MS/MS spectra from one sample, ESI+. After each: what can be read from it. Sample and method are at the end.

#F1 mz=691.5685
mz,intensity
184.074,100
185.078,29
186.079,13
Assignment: Best ion formula, uncertain: C38H78N2O6P+. The selected precursor is its M+2 isotope peak. Elutes at 17.6 min.

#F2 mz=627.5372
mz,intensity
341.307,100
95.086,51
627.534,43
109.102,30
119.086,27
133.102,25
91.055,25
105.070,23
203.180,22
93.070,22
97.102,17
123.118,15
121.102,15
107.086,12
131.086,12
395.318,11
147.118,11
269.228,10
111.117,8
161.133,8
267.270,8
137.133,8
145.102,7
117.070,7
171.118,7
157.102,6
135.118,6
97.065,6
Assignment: Best ion formula, uncertain: C41H71O4+. Elutes at 17.6 min.
Fragment ions: 91.055 C7H7+; 93.070 C7H9+; 95.086 C7H11+; 97.065 C6H9O+; 97.102 C7H13+; 105.070 C8H9+; 107.086 C8H11+; 109.102 C8H13+; 111.117 C8H15+; 117.070 C9H9+; 119.086 C9H11+; 121.102 C9H13+; 123.118 C9H15+; 131.086 C10H11+; 133.102 C10H13+; 135.118 C10H15+; 137.133 C10H17+; 145.102 C11H13+; 147.118 C11H15+; 157.102 C12H13+; 161.133 C12H17+; 171.118 C13H15+; 203.180 C15H23+; 267.270 C18H35O+; 269.228 C20H29+; 341.307 C21H41O3+; 395.318 C24H43O4+; 627.534 precursor

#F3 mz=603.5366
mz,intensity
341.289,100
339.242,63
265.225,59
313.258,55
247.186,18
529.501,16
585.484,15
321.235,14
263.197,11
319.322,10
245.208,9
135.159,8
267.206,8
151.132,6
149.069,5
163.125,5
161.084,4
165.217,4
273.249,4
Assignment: Best ion formula, uncertain: C39H71O4+. Much of the strong signal is not assigned to this ion. Elutes at 17.7 min.

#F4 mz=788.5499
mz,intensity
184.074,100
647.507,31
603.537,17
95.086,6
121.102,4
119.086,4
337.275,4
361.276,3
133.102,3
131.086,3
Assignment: Ion C42H79NO10P+, likely [M+H]+ of C42H78NO10P; structure open. Likely class: Glycerophospholipids. This scan alone may not settle the call. Elutes at 17.8 min.
Fragment ions: 95.086 C7H11+; 119.086 C9H11+; 121.102 C9H13+; 184.074 C5H15NO4P+; 603.537 C39H71O4+; 647.507 C39H70NO4P+•

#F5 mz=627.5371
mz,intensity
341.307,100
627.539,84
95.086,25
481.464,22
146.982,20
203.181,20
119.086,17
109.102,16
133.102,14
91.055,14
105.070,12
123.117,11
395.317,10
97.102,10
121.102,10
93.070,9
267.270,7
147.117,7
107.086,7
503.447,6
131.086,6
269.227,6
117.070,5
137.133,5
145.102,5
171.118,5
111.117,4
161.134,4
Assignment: Best ion formula, uncertain: C41H71O4+. Elutes at 17.8 min.
Fragment ions: 91.055 C7H7+; 93.070 C7H9+; 95.086 C7H11+; 97.102 C7H13+; 105.070 C8H9+; 107.086 C8H11+; 109.102 C8H13+; 111.117 C8H15+; 117.070 C9H9+; 119.086 C9H11+; 121.102 C9H13+; 123.117 C9H15+; 131.086 C10H11+; 133.102 C10H13+; 137.133 C10H17+; 145.102 C11H13+; 147.117 C11H15+; 161.134 C12H17+; 171.118 C13H15+; 203.181 C15H23+; 267.270 C18H35O+; 269.227 C20H29+; 341.307 C21H41O3+; 395.317 C24H43O4+; 481.464 C31H61O3+; 503.447 C33H59O3+; 627.539 precursor

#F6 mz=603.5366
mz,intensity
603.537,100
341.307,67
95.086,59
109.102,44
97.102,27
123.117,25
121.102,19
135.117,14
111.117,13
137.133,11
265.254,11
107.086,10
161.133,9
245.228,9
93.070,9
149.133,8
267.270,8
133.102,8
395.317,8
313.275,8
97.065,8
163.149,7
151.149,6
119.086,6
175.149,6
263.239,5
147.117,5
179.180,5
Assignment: Ion C39H71O4+, likely [M+H-H2O]+ of C39H72O5; structure open. Elutes at 17.9 min.
Fragment ions: 93.070 C7H9+; 95.086 C7H11+; 97.065 C6H9O+; 97.102 C7H13+; 107.086 C8H11+; 109.102 C8H13+; 111.117 C8H15+; 119.086 C9H11+; 121.102 C9H13+; 123.117 C9H15+; 133.102 C10H13+; 135.117 C10H15+; 137.133 C10H17+; 147.117 C11H15+; 149.133 C11H17+; 151.149 C11H19+; 161.133 C12H17+; 163.149 C12H19+; 175.149 C13H19+; 179.180 C13H23+; 245.228 C18H29+; 263.239 C18H31O+; 265.254 C18H33O+; 267.270 C18H35O+; 313.275 C19H37O3+; 341.307 C21H41O3+; 395.317 C24H43O4+; 603.537 precursor

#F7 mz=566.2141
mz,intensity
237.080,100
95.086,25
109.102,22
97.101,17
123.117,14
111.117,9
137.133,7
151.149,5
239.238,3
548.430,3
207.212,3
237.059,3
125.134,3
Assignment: Fragments with one fitting formula: 137.133 C10H17+, 123.117 C9H15+, 111.117 C8H15+, 109.102 C8H13+, 97.101 C7H13+, 95.086 C7H11+. Formula candidates: C29H32N3O9+, score 0.08. Elutes at 17.9 min.

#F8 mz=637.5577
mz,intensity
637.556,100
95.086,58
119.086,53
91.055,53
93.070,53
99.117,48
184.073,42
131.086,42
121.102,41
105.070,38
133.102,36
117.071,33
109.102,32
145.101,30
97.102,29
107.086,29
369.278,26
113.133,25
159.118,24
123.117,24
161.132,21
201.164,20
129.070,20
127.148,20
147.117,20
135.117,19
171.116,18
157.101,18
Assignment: Formula candidates: C43H73O3+, score 0.74. The first would be C43H72O3 as [M+H]+. If C43H73O3+: fragment formulas: 201.164 C15H21+, 161.132 C12H17+, 159.118 C12H15+, 157.101 C12H13+, 147.117 C11H15+, 145.101 C11H13+, 135.117 C10H15+, 133.102 C10H13+, 131.086 C10H11+, 129.070 C10H9+, 127.148 C9H19+, 123.117 C9H15+, 121.102 C9H13+, 119.086 C9H11+, 117.071 C9H9+, 113.133 C8H17+, 109.102 C8H13+, 107.086 C8H11+, 105.070 C8H9+, 99.117 C7H15+, 97.102 C7H13+, 95.086 C7H11+, 93.070 C7H9+, 91.055 C7H7+. Elutes at 18.0 min.

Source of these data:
Organism: Homo sapiens
Mass spectrometer: LTQ Orbitrap Velos
Time: 24 h
Material: cells
Treatment: SARS-CoV-2 infection (USA-WA1/2020)
Strain: HEK293T-ACE2
Dataset: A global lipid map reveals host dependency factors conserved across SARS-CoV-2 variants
